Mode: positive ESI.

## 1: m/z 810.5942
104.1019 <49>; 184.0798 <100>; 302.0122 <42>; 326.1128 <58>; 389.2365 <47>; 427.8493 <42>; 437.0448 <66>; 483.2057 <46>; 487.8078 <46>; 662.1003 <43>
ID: Tentative composition C46H85NO8P+. Retention time: 7.9 min.

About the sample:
Organism or sample type: Homo sapiens
MS platform: micrOTOF-Q II
Study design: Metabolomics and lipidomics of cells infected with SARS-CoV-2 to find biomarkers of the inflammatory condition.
Method: HPLC-MS, micrOTOF-Q II
Data set: Study on the metabolomics and lipidomics approach of cells infected by SARS-CoV-2 virus (Brazil)
Tags: mass spectrometry, metabolomics, lipidomics, SARS-CoV-2
Repository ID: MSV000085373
